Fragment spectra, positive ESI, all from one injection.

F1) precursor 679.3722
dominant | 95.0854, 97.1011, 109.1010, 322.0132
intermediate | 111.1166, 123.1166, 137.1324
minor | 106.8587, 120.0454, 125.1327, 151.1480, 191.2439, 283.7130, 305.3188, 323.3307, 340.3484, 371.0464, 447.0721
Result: Low-mass fragments fit 151.1480 C11H19+, 137.1324 C10H17+, 125.1327 C9H17+, 123.1166 C9H15+, 111.1166 C8H15+, 109.1010 C8H13+, 97.1011 C7H13+, 95.0854 C7H11+. No confident formula. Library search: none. Observed at 55.2 min.

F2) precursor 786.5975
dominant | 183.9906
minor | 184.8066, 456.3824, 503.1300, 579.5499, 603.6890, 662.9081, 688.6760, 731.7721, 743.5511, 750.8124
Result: Ion formula probably C44H85NO8P+. Observed at 56.9 min.

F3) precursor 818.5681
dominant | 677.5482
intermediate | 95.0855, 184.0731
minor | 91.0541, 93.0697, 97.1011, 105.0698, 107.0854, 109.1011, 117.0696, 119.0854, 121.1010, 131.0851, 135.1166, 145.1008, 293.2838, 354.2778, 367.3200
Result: Ion formula C47H81NO8P+; adduct and structure open. Class: Glycerophospholipids. Confidence 1.00. Observed at 56.0 min.
Peak formulas, by exact mass: m/z 91.0541 C7H7+; m/z 93.0697 C7H9+; m/z 95.0855 C7H11+; m/z 97.1011 C7H13+; m/z 105.0698 C8H9+; m/z 107.0854 C8H11+; m/z 109.1011 C8H13+; m/z 117.0696 C9H9+; m/z 119.0854 C9H11+; m/z 121.1010 C9H13+; m/z 131.0851 C10H11+; m/z 135.1166 C10H15+; m/z 145.1008 C11H13+; m/z 184.0731 C5H15NO4P+; m/z 293.2838 C20H37O+; m/z 367.3200 C23H43O3+

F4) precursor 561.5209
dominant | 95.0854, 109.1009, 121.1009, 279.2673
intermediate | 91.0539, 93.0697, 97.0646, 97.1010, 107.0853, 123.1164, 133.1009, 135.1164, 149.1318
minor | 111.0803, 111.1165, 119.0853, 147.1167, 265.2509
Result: Ion C37H69O3+, likely [M+H]+ of C37H68O3; structure open. Confidence 0.81. Observed at 57.5 min.
Peak formulas, by exact mass: m/z 91.0539 C7H7+; m/z 93.0697 C7H9+; m/z 95.0854 C7H11+; m/z 97.0646 C6H9O+; m/z 97.1010 C7H13+; m/z 107.0853 C8H11+; m/z 109.1009 C8H13+; m/z 111.0803 C7H11O+; m/z 111.1165 C8H15+; m/z 119.0853 C9H11+; m/z 121.1009 C9H13+; m/z 123.1164 C9H15+; m/z 133.1009 C10H13+; m/z 135.1164 C10H15+; m/z 147.1167 C11H15+; m/z 149.1318 C11H17+; m/z 265.2509 C18H33O+; m/z 279.2673 C19H35O+

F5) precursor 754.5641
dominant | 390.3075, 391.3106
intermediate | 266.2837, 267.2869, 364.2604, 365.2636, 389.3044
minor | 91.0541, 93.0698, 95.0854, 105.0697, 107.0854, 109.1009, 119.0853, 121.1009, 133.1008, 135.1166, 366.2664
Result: Low-mass fragments fit 135.1166 C10H15+, 133.1008 C10H13+, 121.1009 C9H13+, 119.0853 C9H11+, 109.1009 C8H13+, 107.0854 C8H11+, 105.0697 C8H9+, 95.0854 C7H11+, 93.0698 C7H9+, 91.0541 C7H7+. No confident formula. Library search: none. Observed at 57.0 min.

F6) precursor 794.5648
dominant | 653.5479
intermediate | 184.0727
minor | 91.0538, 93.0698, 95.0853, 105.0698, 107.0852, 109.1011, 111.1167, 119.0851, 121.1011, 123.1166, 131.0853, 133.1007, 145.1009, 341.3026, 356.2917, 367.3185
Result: Ion formula C45H81NO8P+; adduct and structure open. Observed at 56.7 min.

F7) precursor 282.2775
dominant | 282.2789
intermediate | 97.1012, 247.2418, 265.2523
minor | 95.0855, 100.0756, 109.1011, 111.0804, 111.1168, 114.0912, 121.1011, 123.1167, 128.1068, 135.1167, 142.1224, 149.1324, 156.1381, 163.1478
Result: Tentatively the lipid FA 18:1 amide (C18H35NO, [M+H]+). Confidence 0.50. Observed at 54.2 min.
Peak formulas, by exact mass: m/z 95.0855 C7H11+; m/z 97.1012 C7H13+; m/z 100.0756 C5H10NO+; m/z 109.1011 C8H13+; m/z 111.0804 C7H11O+; m/z 111.1168 C8H15+; m/z 114.0912 C6H12NO+; m/z 121.1011 C9H13+; m/z 123.1167 C9H15+; m/z 128.1068 C7H14NO+; m/z 135.1167 C10H15+; m/z 142.1224 C8H16NO+; m/z 149.1324 C11H17+; m/z 156.1381 C9H18NO+; m/z 247.2418 C18H31+ (loss of H2O + NH3); m/z 265.2523 C18H33O+ (loss of NH3); m/z 282.2789 C18H36NO+ (precursor)

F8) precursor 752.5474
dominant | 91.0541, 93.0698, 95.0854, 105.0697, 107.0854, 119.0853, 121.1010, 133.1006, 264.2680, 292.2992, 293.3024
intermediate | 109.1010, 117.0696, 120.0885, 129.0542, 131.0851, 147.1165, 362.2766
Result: Ion formula probably C43H77NO7P+. The selected precursor is its M+2 isotope peak. Confidence 0.84. Observed at 55.2 min.

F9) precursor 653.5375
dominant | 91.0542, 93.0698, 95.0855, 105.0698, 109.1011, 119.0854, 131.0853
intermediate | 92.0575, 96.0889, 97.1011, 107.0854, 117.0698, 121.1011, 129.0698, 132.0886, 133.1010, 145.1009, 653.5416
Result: Low-mass fragments fit 145.1009 C11H13+, 133.1010 C10H13+, 131.0853 C10H11+, 129.0698 C10H9+, 121.1011 C9H13+, 119.0854 C9H11+, 117.0698 C9H9+, 109.1011 C8H13+, 107.0854 C8H11+, 105.0698 C8H9+, 97.1011 C7H13+, 95.0855 C7H11+, 93.0698 C7H9+, 91.0542 C7H7+. No confident formula. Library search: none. Observed at 55.9 min.

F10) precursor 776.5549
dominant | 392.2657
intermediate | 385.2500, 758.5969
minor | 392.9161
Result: Ion formula C45H79NO7P+; adduct and structure open. This scan alone may not settle the call. Observed at 57.2 min.

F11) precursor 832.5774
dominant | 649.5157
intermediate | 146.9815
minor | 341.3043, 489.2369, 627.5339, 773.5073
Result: Tentatively the lipid PC 38:4 (C46H84NO8P, [M+Na]+). Confidence 0.50. Observed at 55.5 min.
Peak formulas, by exact mass: m/z 146.9815 C2H5NaO4P+; m/z 341.3043 C21H41O3+; m/z 489.2369 C25H39NaO6P+; m/z 773.5073 C43H75NaO8P+ (loss of C3H9N)

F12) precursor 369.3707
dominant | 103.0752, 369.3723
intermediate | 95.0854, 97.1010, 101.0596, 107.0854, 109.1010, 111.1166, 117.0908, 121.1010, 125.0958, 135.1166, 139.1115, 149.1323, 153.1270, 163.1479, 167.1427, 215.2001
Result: Ion formula probably C24H49O2+. Class: Fatty Acyls. Confidence 0.89. Observed at 57.9 min.
Peak formulas, by exact mass: m/z 95.0854 C7H11+; m/z 97.1010 C7H13+; m/z 101.0596 C5H9O2+; m/z 103.0752 C5H11O2+; m/z 107.0854 C8H11+; m/z 109.1010 C8H13+; m/z 111.1166 C8H15+; m/z 117.0908 C6H13O2+; m/z 121.1010 C9H13+; m/z 125.0958 C8H13O+; m/z 135.1166 C10H15+; m/z 139.1115 C9H15O+; m/z 149.1323 C11H17+; m/z 153.1270 C10H17O+; m/z 163.1479 C12H19+; m/z 167.1427 C11H19O+; m/z 215.2001 C13H27O2+; m/z 369.3723 C24H49O2+ (precursor)

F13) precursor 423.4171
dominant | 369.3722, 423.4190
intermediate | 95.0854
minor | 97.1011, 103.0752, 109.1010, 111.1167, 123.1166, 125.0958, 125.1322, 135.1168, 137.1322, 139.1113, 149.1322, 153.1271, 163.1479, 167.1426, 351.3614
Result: Formula candidates: C28H55O2+, score 0.82. Under C28H55O2+: fragment formulas: 369.3722 C24H49O2+, 351.3614 C24H47O+, 167.1426 C11H19O+, 163.1479 C12H19+, 153.1271 C10H17O+, 149.1322 C11H17+, 139.1113 C9H15O+, 137.1322 C10H17+, 135.1168 C10H15+, 125.1322 C9H17+, 123.1166 C9H15+, 111.1167 C8H15+, 109.1010 C8H13+, 103.0752 C5H11O2+, 97.1011 C7H13+, 95.0854 C7H11+. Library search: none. Observed at 57.9 min.

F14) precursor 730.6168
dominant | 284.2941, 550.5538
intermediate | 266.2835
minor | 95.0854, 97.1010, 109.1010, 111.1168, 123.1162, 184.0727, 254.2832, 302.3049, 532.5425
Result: Probably HexCer 36:0;O2, C42H83NO8, as [M+H]+. Confidence 0.79. Observed at 56.8 min.
Peak formulas, by exact mass: m/z 95.0854 C7H11+; m/z 109.1010 C8H13+; m/z 184.0727 C9H12O4+•; m/z 254.2832 C17H36N+; m/z 266.2835 C18H36N+; m/z 284.2941 C18H38NO+; m/z 302.3049 C18H40NO2+; m/z 532.5425 C36H70NO+; m/z 550.5538 C36H72NO2+

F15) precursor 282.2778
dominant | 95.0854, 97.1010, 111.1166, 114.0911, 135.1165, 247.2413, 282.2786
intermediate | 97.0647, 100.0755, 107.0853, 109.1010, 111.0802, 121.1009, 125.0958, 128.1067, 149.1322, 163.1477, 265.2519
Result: Tentatively the lipid FA 18:1 amide (C18H35NO, [M+H]+). Confidence 0.53. Observed at 56.3 min.
Peak formulas, by exact mass: m/z 95.0854 C7H11+; m/z 97.0647 C6H9O+; m/z 97.1010 C7H13+; m/z 100.0755 C5H10NO+; m/z 107.0853 C8H11+; m/z 109.1010 C8H13+; m/z 111.0802 C7H11O+; m/z 111.1166 C8H15+; m/z 114.0911 C6H12NO+; m/z 121.1009 C9H13+; m/z 125.0958 C8H13O+; m/z 128.1067 C7H14NO+; m/z 135.1165 C10H15+; m/z 149.1322 C11H17+; m/z 247.2413 C18H31+ (loss of H2O + NH3); m/z 265.2519 C18H33O+ (loss of NH3); m/z 282.2786 C18H36NO+ (precursor)

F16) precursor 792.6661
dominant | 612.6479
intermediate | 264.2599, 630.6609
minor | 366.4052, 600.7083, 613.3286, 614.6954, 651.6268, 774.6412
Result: Ion formula C48H90NO7+; adduct and structure open. This scan alone may not settle the call. Observed at 55.3 min.

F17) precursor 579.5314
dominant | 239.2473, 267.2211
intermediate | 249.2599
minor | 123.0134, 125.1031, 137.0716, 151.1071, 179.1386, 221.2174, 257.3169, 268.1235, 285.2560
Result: Ion formula C37H71O4+; adduct and structure open. This scan alone may not settle the call. Observed at 58.1 min.

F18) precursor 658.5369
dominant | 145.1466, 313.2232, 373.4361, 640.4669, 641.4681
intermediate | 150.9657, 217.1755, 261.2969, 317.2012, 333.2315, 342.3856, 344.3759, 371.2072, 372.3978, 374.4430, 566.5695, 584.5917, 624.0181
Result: Ion formula C41H72NO5+; adduct and structure open. This scan alone may not settle the call. Observed at 58.0 min.

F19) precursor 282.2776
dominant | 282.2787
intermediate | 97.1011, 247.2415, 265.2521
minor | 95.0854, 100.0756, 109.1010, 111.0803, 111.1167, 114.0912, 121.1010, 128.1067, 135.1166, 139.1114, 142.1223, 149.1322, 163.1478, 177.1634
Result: Tentatively the lipid FA 18:1 amide (C18H35NO, [M+H]+). Confidence 0.51. Observed at 55.3 min.
Peak formulas, by exact mass: m/z 95.0854 C7H11+; m/z 97.1011 C7H13+; m/z 100.0756 C5H10NO+; m/z 109.1010 C8H13+; m/z 111.0803 C7H11O+; m/z 111.1167 C8H15+; m/z 114.0912 C6H12NO+; m/z 121.1010 C9H13+; m/z 128.1067 C7H14NO+; m/z 135.1166 C10H15+; m/z 139.1114 C9H15O+; m/z 142.1223 C8H16NO+; m/z 149.1322 C11H17+; m/z 247.2415 C18H31+ (loss of H2O + NH3); m/z 265.2521 C18H33O+ (loss of NH3); m/z 282.2787 C18H36NO+ (precursor)

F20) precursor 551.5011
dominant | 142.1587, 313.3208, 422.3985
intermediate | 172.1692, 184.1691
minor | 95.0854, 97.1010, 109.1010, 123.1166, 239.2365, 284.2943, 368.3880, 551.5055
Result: Low-mass fragments fit 142.1587 C9H20N+, 109.1010 C8H13+, 95.0854 C7H11+. No confident formula. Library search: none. Observed at 56.7 min.

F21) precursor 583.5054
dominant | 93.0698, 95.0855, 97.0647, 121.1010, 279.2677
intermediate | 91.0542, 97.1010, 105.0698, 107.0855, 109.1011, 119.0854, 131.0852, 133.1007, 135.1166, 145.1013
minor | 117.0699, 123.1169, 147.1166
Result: Ion formula probably C39H67O3+. Confidence 0.51. Observed at 55.0 min.
Peak formulas, by exact mass: m/z 91.0542 C7H7+; m/z 93.0698 C7H9+; m/z 95.0855 C7H11+; m/z 97.0647 C6H9O+; m/z 97.1010 C7H13+; m/z 105.0698 C8H9+; m/z 107.0855 C8H11+; m/z 109.1011 C8H13+; m/z 117.0699 C9H9+; m/z 119.0854 C9H11+; m/z 121.1010 C9H13+; m/z 123.1169 C9H15+; m/z 131.0852 C10H11+; m/z 133.1007 C10H13+; m/z 135.1166 C10H15+; m/z 145.1013 C11H13+; m/z 147.1166 C11H15+; m/z 279.2677 C19H35O+

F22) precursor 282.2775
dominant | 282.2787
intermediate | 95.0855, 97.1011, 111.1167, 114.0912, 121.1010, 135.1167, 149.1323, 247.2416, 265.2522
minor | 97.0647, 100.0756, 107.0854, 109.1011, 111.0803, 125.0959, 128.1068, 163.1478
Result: Tentatively the lipid FA 18:1 amide (C18H35NO, [M+H]+). Confidence 0.51. Observed at 57.3 min.
Peak formulas, by exact mass: m/z 95.0855 C7H11+; m/z 97.0647 C6H9O+; m/z 97.1011 C7H13+; m/z 100.0756 C5H10NO+; m/z 107.0854 C8H11+; m/z 109.1011 C8H13+; m/z 111.0803 C7H11O+; m/z 111.1167 C8H15+; m/z 114.0912 C6H12NO+; m/z 121.1010 C9H13+; m/z 125.0959 C8H13O+; m/z 128.1068 C7H14NO+; m/z 135.1167 C10H15+; m/z 149.1323 C11H17+; m/z 247.2416 C18H31+ (loss of H2O + NH3); m/z 265.2522 C18H33O+ (loss of NH3); m/z 282.2787 C18H36NO+ (precursor)

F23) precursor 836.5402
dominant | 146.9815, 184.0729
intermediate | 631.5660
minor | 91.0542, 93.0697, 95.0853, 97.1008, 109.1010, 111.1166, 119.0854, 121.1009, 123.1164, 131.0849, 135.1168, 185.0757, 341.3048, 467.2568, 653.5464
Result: Ion formula probably C46H79NO10P+. Confidence 0.56. Observed at 57.8 min.
Peak formulas, by exact mass: m/z 91.0542 C7H7+; m/z 93.0697 C7H9+; m/z 95.0853 C7H11+; m/z 97.1008 C7H13+; m/z 109.1010 C8H13+; m/z 121.1009 C9H13+; m/z 184.0729 C5H15NO4P+; m/z 341.3048 C21H41O3+; m/z 631.5660 C41H75O4+; m/z 653.5464 C43H73O4+

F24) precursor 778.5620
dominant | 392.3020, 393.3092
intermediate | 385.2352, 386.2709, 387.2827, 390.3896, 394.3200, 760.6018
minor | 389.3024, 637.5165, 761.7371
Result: Ion formula C45H79NO7P+; adduct and structure open. The selected precursor is its M+2 isotope peak. Observed at 57.2 min.

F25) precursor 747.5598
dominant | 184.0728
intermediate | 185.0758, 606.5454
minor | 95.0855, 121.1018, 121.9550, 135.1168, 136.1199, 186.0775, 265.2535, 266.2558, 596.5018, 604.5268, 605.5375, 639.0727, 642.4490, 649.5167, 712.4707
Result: Precursor loses C2H8NO4P to 606.5454. Low-mass fragments fit 95.0855 C7H11+. No confident formula. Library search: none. Observed at 56.2 min.

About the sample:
Organism: Mus musculus
Instrument: LTQ Orbitrap Velos
Preparation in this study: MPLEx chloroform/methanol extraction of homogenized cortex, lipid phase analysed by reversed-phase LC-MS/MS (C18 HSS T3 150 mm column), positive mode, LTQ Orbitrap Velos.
Treatment: mock (PBS)
Method: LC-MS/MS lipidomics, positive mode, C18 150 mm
Extract: MPLEx chloroform/methanol, lipid phase
Time: 4 days
Material: brain cortex
Strain: C57BL/6J
Study: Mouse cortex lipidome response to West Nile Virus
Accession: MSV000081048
